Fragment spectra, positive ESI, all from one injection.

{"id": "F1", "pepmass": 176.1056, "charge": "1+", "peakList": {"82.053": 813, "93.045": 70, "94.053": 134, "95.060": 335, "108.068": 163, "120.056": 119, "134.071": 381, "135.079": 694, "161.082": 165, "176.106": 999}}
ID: Low-mass fragments fit 161.082 C8H9N4+, 134.071 C7H8N3+, 120.056 C6H6N3+. No formula scored well. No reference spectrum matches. Retention 0.0 min.

{"id": "F2", "pepmass": 171.1491, "charge": "1+", "peakList": {"82.135": 41, "82.801": 37, "83.086": [154, "C6H11+ (loss of C3H8N2O)"], "87.801": 40, "89.071": [858, "C3H9N2O+ (loss of C6H10)"], "126.422": 50, "171.149": [999, "C9H19N2O+ (precursor)"]}}
ID: Ion C9H19N2O+, likely [M+H]+ of C9H18N2O; structure open. Confidence 0.93. Retention 0.1 min.
Ranked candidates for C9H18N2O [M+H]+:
2-amino-N-cyclohexylpropanamide, CC(N)C(=O)NC1CCCCC1 (0.04)
2-(methylamino)-N-(1-methylcyclopentyl)acetamide, CNCC(=O)NC1(C)CCCC1 (0.04)
1-Cyclohexyl-3-ethylurea, CCNC(=O)NC1CCCCC1 (0.04)
none of these (0.88)

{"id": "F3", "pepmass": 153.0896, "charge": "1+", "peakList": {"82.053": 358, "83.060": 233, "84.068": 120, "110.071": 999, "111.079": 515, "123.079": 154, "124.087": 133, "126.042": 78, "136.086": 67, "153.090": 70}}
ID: Losses from the precursor: CH2O to 123.079, C2H2O to 111.079. Low-mass fragments fit 124.087 C6H10N3+, 110.071 C5H8N3+, 83.060 C4H7N2+. Possible markers: 110.071 (histidine immonium). No formula scored well. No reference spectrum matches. Retention 0.1 min.

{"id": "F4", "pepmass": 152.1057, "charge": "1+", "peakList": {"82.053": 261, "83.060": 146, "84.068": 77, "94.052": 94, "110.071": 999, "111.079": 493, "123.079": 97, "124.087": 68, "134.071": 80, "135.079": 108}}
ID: Losses from the precursor: NH3 to 135.079. Low-mass fragments fit 124.087 C6H10N3+, 110.071 C5H8N3+, 83.060 C4H7N2+. Possible markers: 110.071 (histidine immonium). No formula scored well. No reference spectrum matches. Retention 0.2 min.

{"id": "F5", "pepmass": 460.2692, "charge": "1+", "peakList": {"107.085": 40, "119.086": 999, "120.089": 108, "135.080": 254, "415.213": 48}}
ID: Ranked ion formulas (unconfirmed): C26H38NO6+ (82% of fragment height). Assuming C26H38NO6+: peaks explained: 415.213 C24H31O6+, 135.080 C9H11O+, 119.086 C9H11+, 107.085 C8H11+. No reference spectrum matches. Retention 0.5 min.

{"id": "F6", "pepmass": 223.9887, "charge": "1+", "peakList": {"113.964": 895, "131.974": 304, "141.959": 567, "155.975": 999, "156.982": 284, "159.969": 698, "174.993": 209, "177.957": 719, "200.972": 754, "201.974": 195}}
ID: Reads as inorganic or metal-containing ion. Confidence 0.80. Retention 0.6 min.

{"id": "F7", "pepmass": 300.2007, "charge": "1+", "peakList": {"89.060": [999, "C4H9O2+ (*CCOCCO)"], "90.063": 55, "133.086": [484, "C6H13O3+ (*CCOCCOCCO)"], "177.112": 88, "283.174": [368, "C12H27O7+ (loss of NH3)"]}}
ID: [M+NH4]+ of C12H26O7, probably Hexaethylene glycol, OCCOCCOCCOCCOCCOCCO. Likely class: Organooxygen compounds. Confidence 0.72. Retention 0.6 min.
Ranked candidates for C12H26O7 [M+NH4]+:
Hexaethylene glycol, OCCOCCOCCOCCOCCOCCO (0.72)
none of these (0.28)

{"id": "F8", "pepmass": 216.0880, "charge": "1+", "peakList": {"81.034": [999, "C5H5O+ (*Cc1ccco1)"], "82.037": 71, "100.039": 241, "118.065": [114, "C8H8N+ (loss of C2H2N4O)"], "130.065": 76, "133.927": 199, "151.938": 599, "157.076": 86, "175.086": [166, "C8H9N5+•"], "216.088": [300, "C10H10N5O+ (precursor)"]}}
ID: [M+H]+ of C10H9N5O, probably kinetin, c1coc(CNc2[nH]cnc3ncnc2-3)c1. Confidence 0.72. Retention 0.6 min.
Ranked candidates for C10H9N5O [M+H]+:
kinetin, c1coc(CNc2[nH]cnc3ncnc2-3)c1 (0.72)
N-(furan-2-ylmethyl)-1H-pyrazolo[5,4-d]pyrimidin-4-amine, c1coc(CN=c2ncnc3[nH][nH]cc2-3)c1 (0.03)
none of these (0.25)

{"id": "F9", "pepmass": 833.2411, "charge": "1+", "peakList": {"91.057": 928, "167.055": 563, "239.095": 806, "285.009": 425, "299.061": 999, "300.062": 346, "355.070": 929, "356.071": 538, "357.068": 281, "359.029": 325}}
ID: Reads as siloxane background ion. Confidence 0.95. Retention 0.6 min.

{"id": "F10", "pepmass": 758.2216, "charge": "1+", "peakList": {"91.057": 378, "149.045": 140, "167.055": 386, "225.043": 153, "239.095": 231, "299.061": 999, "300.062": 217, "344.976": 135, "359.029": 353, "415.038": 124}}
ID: Reads as siloxane background ion. Confidence 0.95. Retention 0.6 min.

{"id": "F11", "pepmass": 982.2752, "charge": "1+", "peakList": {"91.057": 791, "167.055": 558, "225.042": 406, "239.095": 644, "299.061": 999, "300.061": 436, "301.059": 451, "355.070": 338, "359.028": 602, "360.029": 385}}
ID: Reads as siloxane background ion. Confidence 0.95. Retention 0.6 min.

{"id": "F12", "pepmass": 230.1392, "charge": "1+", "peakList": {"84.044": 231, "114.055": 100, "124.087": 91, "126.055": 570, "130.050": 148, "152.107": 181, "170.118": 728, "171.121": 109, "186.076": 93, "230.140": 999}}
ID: Ion formula probably C12H16N5+. This scan alone may not settle the call. Much of the strong signal is not assigned to this ion. Retention 0.6 min.

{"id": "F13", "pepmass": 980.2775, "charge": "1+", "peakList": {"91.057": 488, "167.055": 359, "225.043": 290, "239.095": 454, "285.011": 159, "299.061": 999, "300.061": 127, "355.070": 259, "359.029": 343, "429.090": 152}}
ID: Reads as siloxane background ion. Confidence 0.95. Retention 0.6 min.

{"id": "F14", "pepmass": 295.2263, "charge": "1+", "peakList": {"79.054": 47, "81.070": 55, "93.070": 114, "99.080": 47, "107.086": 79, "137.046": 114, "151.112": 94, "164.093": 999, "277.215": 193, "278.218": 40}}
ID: Ion formula probably C18H31O3+. Much of the strong signal is not assigned to this ion. Retention 0.7 min.

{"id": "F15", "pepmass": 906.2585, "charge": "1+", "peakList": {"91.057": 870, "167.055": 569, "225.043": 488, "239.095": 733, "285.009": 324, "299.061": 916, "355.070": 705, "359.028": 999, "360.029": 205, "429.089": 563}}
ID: Reads as siloxane background ion. Confidence 0.95. Retention 0.7 min.

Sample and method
Source: Homo sapiens
Mass spectrometer: Q Exactive
Run details: clinical group: cystic fibrosis; extract: methanol, then water/methanol 4:1; aspergillus reads: present; treatment: tobramycin; method: HILIC positive DDA Q Exactive; material: sputum
Project: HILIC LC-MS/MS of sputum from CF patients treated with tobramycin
